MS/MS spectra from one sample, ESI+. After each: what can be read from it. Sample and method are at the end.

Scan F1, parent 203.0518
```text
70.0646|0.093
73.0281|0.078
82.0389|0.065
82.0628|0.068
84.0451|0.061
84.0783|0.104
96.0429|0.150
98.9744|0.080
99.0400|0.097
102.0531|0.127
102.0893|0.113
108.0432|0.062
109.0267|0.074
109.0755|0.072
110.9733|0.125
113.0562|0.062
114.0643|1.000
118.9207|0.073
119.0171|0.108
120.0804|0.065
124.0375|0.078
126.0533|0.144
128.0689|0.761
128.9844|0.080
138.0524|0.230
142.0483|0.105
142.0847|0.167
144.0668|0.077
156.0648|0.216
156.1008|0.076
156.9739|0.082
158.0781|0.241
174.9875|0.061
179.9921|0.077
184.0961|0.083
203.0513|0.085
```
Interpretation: Tentative composition C6H12NaO6+. The call may need more than this one scan. RT = 16 s

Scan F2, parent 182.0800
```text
65.0384|0.022
77.0383|0.099 C6H5+ phenyl
84.0793|0.039
84.9595|0.026
91.0532|1.000 C7H7+ benzyl/tropylium
92.0568|0.039
94.0641|0.021
95.0482|0.470 C6H7O+ (piece *c1ccc(O)cc1)
96.0471|0.034
97.9666|0.107
98.9739|0.025
103.0526|0.043 C8H7+ (CH5NO3 lost)
105.0451|0.056
107.0476|0.176 C7H7O+ hydroxybenzyl
110.0592|0.022
113.9625|0.111
117.0672|0.043
118.0648|0.050 C8H8N+ (CH2O2 + H2O lost)
119.0479|0.659 C8H7O+ (CH5NO2 lost)
120.0498|0.077
121.0635|0.028
123.0421|0.506 C7H7O2+ (C2H5NO lost)
124.0453|0.050
135.0640|0.021
136.0745|0.610 C8H10NO+ tyrosine immonium
137.0459|0.065
137.0764|0.070
138.0526|0.098 C7H8NO2+ (C2H4O lost)
147.0423|0.063 C9H7O2+ (H2O + NH3 lost)
153.0661|0.023
156.0630|0.032
165.0538|0.022
166.0465|0.034
```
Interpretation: Likely Tyrosine, NC(Cc1ccc(O)cc1)C(=O)O (C9H11NO3, [M+H]+). RT = 20 s.
Possible structures for C9H11NO3 [M+H]+ (probability): Tyrosine, NC(Cc1ccc(O)cc1)C(=O)O 0.88; other 0.12

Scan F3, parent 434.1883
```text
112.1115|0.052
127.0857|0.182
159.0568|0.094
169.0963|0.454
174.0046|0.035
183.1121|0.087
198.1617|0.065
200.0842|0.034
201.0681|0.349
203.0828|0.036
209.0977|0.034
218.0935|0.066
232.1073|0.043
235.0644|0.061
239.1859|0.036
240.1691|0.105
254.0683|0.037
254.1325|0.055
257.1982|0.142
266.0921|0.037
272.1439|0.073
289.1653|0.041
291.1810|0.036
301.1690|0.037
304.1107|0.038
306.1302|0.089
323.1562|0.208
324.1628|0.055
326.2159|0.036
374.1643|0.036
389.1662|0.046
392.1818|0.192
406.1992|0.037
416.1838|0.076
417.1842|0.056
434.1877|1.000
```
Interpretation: Fragments with one fitting formula: 127.0857 C6H11N2O+, 112.1115 C7H14N+. RT = 25 s

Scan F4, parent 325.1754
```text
84.0803|0.032 C5H10N+
101.0582|0.062 C5H9O2+
124.0629|0.026
125.0711|0.077
126.0544|0.087 C6H8NO2+ (C10H17NO3 lost)
138.0772|0.022
163.0851|0.035 C9H11N2O+ (C7H14O4 lost)
189.1012|0.030 C11H13N2O+ (C5H12O4 lost)
207.1117|0.156 C11H15N2O2+ (C5H10O3 lost)
224.1127|0.016
225.1220|0.316 C11H17N2O3+ (C5H8O2 lost)
226.1227|0.056
230.0429|0.018
280.9379|0.020
307.1625|0.057 C16H23N2O4+ (H2O lost)
308.1662|0.046
325.1744|1.000 C16H25N2O5+ precursor
```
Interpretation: Likely formula C16H24N2O5 ([M+H]+, ion C16H25N2O5+). A better scan would help confirm this. RT = 165 s

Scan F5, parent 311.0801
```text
92.0482|0.140 C6H6N+ (piece *c1ccc(N)cc1)
93.0544|0.030
108.0435|0.277 C6H6NO+
109.0468|0.033
109.0985|0.028
125.0602|0.021
127.0477|0.032
139.0325|0.021
141.0519|0.044
154.0585|0.061
155.0684|0.066 C8H11O3+ (C4H4N4OS lost)
156.0098|0.419 C6H6NO2S+ (piece *S(=O)(=O)c1ccc(N)cc1)
156.0750|1.000 C6H10N3O2+ (piece *Nc1cc(OC)nc(OC)n1)
157.0794|0.071
173.0567|0.078
187.0688|0.021
218.0216|0.138 C6H8N3O4S+ (piece *S(=O)(=O)Nc1cc(OC)nc(OC)n1)
219.0259|0.025
230.0785|0.051
231.0805|0.025
245.1027|0.162
247.1202|0.025
260.9321|0.067
277.0811|0.034
278.9452|0.023
311.0788|0.297 C12H15N4O4S+ precursor
```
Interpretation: Likely Sulfadimethoxine, COc1cc(NS(=O)(=O)c2ccc(N)cc2)nc(OC)n1 (C12H14N4O4S, [M+H]+). Class: Benzene and substituted derivatives. RT = 230 s.
Possible structures for C12H14N4O4S [M+H]+ (probability): Sulfadimethoxine, COc1cc(NS(=O)(=O)c2ccc(N)cc2)nc(OC)n1 0.78; sulphamoprine, COc1cc(OC)nc(NS(=O)(=O)c2ccc(N)cc2)n1 0.09; Sulfadoxine, COc1ncnc(NS(=O)(=O)c2ccc(N)cc2)c1OC 0.05; other 0.08

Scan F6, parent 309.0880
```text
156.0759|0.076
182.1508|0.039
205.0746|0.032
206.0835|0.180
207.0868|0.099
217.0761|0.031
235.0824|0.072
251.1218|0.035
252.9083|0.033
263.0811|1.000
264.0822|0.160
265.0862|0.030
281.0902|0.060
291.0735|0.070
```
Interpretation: Neutral losses: CH2O2 to 263.0811. Ranked ion formulas (unconfirmed): C14H14FN2O5+ (69% of fragment height); C12H18N2NaO4S+ (63% of fragment height). The first would be C14H13FN2O5 as [M+H]+. Under C14H14FN2O5+: peaks explained: 291.0735 C14H12FN2O4+, 281.0902 C13H14FN2O4+, 263.0811 C13H12FN2O3+. RT = 245 s

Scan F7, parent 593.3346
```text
343.1645|0.688
344.1716|1.000 C22H22N3O+
345.1755|0.228
346.1777|0.025
466.2336|0.022
467.2386|0.021
468.2484|0.199 C31H34NO3+ (C2H11N3O3 lost)
469.2542|0.159 C28H37O6+ (C5H8N4 lost)
470.2610|0.050 C26H36N3O5+ (C7H9NO lost)
591.3177|0.063
593.3326|0.362 C33H45N4O6+ precursor
```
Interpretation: Likely formula C33H44N4O6 ([M+H]+, ion C33H45N4O6+). Class: Tetrapyrroles and derivatives. RT = 246 s.
Possible structures for C33H44N4O6 [M+H]+ (probability): CCC1=C(C)C(=O)NC1CC1=NC(=Cc2[nH]c(CC3NC(=O)C(CC)C3C)c(C)c2CCC(=O)O)C(CCC(=O)O)=C1C (in silico) 0.12; CCC=C(C)C(Cc1[nH]c(C=C2N=C(CC3NC(=O)C(C)=C3CC)C(C)=C2CCC(=O)O)c(CCC(=O)O)c1C)NC=O 0.04; other 0.84

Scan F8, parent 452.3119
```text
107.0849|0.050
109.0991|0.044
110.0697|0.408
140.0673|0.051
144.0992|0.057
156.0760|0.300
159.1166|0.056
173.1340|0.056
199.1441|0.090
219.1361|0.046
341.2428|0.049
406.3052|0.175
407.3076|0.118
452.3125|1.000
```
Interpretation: Fragments with one fitting formula: 110.0697 C5H8N3+, 107.0849 C8H11+. Often a marker: 110.0697 (histidine immonium); isomers are possible. RT = 258 s

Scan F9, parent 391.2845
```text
93.0674|0.104
95.0845|0.098 C7H11+
105.0691|0.158 C8H9+
107.0832|0.110
119.0838|0.158 C9H11+
121.1005|0.148 C9H13+
131.0843|0.151 C10H11+
133.0999|0.202 C10H13+
135.1158|0.234 C10H15+
145.1002|0.221 C11H13+
147.1159|0.344 C11H15+
149.1329|0.140
157.0980|0.126
159.1151|0.703 C12H15+
161.1318|0.391 C12H17+
165.1246|0.092
173.1305|0.238 C13H17+
175.1105|0.155 C12H15O+
175.1454|0.177
177.1262|0.231 C12H17O+
185.1302|0.107 C14H17+
193.1217|0.096
195.1372|0.173
199.1473|0.227
201.1609|0.106 C15H21+ (C9H18O4 lost)
207.1364|0.122 C13H19O2+ (C11H20O2 lost)
213.1640|0.206
215.1769|0.136 C16H23+ (C8H16O4 lost)
227.1754|0.096
254.1987|0.111
255.2109|0.113
277.1062|0.102
319.2408|0.107
337.2487|0.300 C24H33O+ (3 H2O lost)
355.2631|1.000
356.2661|0.298
```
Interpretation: Likely formula C24H38O4 ([M+H]+, ion C24H39O4+). RT = 288 s.
Possible structures (probability): CC(CCC(=O)O)C1CCC2C3CC(=O)C4CC(O)CCC4(C)C3CCC12C as [M+H]+ 0.16; 3beta,7beta-Dihydroxychol-5-en-24-oic Acid, CC(CCC(=O)O)C1CCC2C3C(O)C=C4CC(O)CCC4(C)C3CCC12C as [M+H]+ 0.06; Muricholic acid, CC(CCC(=O)O)C1CCC2C3C(O)C(O)C4CC(O)CCC4(C)C3CCC12C as [M+H-H2O]+ 0.04; 12alpha-hydroxy-3-oxo-5beta-cholan-24-oate, CC(CCC(=O)O)C1CCC2C3CCC4CC(=O)CCC4(C)C3CC(O)C12C as [M+H]+ 0.04; other 0.70

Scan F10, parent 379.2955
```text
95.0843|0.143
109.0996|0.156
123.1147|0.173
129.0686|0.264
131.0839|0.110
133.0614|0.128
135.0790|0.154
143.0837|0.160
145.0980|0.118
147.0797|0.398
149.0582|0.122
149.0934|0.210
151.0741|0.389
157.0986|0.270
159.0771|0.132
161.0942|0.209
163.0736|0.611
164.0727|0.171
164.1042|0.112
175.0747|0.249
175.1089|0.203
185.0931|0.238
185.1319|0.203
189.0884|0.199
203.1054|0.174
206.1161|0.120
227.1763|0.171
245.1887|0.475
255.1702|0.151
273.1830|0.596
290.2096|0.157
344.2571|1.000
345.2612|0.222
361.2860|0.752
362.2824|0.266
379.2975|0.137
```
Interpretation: Tentative composition C22H39N2O3+. RT = 291 s

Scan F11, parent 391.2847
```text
93.0689|0.118 C7H9+
107.0849|0.197 C8H11+
109.0991|0.202 C8H13+
119.0837|0.205 C9H11+
131.0832|0.187
133.0997|0.279 C10H13+
143.0844|0.124 C11H11+
145.0993|0.893 C11H13+
147.1162|1.000 C11H15+
148.1199|0.153
149.1310|0.316 C11H17+
157.1019|0.126
159.1159|0.193 C12H15+
161.1323|0.120
171.1145|0.122 C13H15+
173.1312|0.151 C13H17+
185.1292|0.260
197.1317|0.194
199.1479|0.334
201.1626|0.292 C15H21+ (C9H18O4 lost)
211.1447|0.173
213.1609|0.501 C16H21+ (C8H18O4 lost)
215.1772|0.210 C16H23+ (C8H16O4 lost)
225.1638|0.153
227.1783|0.260 C17H23+ (C7H16O4 lost)
229.1582|0.118
245.1556|0.146
307.2420|0.218
309.2575|0.535
310.2632|0.167
325.2514|0.618
327.2661|0.174 C23H35O+ (CH2O2 + H2O lost)
337.2516|0.257
353.2434|0.177
355.2628|0.417
371.2571|0.126
```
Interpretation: Tentatively 12-Ketolithocholic acid, CC(CCC(=O)O)C1CCC2C3CCC4CC(O)CCC4(C)C3CC(=O)C12C (C24H38O4, [M+H]+). Class: Steroids and steroid derivatives. RT = 343 s.
Possible structures for C24H38O4 [M+H]+ (probability): 12-Ketolithocholic acid, CC(CCC(=O)O)C1CCC2C3CCC4CC(O)CCC4(C)C3CC(=O)C12C 0.51; 7beta-Hydroxy-12-oxo-5beta-cholan-24-oic Acid, CC(CCC(=O)O)C1CCC2C3C(O)CC4CCCCC4(C)C3CC(=O)C12C 0.04; other 0.45

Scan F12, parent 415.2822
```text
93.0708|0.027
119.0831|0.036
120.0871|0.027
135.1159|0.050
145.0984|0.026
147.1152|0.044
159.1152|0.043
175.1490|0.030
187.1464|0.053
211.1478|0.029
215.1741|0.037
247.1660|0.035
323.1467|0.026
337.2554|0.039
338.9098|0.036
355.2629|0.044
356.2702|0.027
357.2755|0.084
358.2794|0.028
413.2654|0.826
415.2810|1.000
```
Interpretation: Fragments with one fitting formula: 159.1152 C12H15+, 147.1152 C11H15+, 135.1159 C10H15+. RT = 360 s

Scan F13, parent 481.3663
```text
109.0984|0.078
123.1139|0.060
145.1001|0.060 C11H13+
149.1319|0.099 C11H17+
159.1154|0.077 C12H15+
163.1445|0.115
175.1455|0.060 C13H19+
177.1631|0.078
189.1619|0.122 C14H21+
215.1757|0.081
217.1941|0.068
222.1926|0.053
229.1936|0.077 C17H25+
233.1873|0.060 C16H25O+
383.3333|0.057
423.3593|0.195 C30H47O+ (H3NaO2 lost)
441.3779|0.091
481.3630|1.000 C30H50NaO3+ precursor
```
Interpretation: Likely formula C30H50O3 ([M+Na]+, ion C30H50NaO3+). A better scan would help confirm this. RT = 435 s

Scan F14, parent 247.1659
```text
83.0587|0.074 C4H7N2+ (C8H12N4 lost)
107.0596|0.105 C6H7N2+ (C6H12N4 lost)
116.9659|0.099
124.0854|1.000 C6H10N3+ (C6H9N3 lost)
125.0873|0.074
148.0857|0.249 C8H10N3+ (C4H9N3 lost)
149.0958|0.057
165.1116|0.093 C8H13N4+ (C4H6N2 lost)
176.0990|0.051
176.1194|0.057
203.1414|0.066
212.1428|0.052
```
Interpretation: Tentative composition C12H19N6+. RT = 463 s

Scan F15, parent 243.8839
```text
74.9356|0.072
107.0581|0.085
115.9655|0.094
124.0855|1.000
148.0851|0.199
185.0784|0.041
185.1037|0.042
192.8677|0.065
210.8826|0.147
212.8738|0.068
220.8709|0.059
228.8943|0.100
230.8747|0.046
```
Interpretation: Unassigned. RT = 591 s

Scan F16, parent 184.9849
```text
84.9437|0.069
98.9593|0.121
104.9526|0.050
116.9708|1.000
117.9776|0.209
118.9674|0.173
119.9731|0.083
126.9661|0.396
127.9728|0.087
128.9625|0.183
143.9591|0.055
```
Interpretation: Reads as inorganic or metal-containing ion. RT = 615 s

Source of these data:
Species: Mus musculus
Instrument: maXis
This injection: treatment: control virus (no DREADD) with C21; time: before C21; genotype: TH-Cre; material: feces
Repository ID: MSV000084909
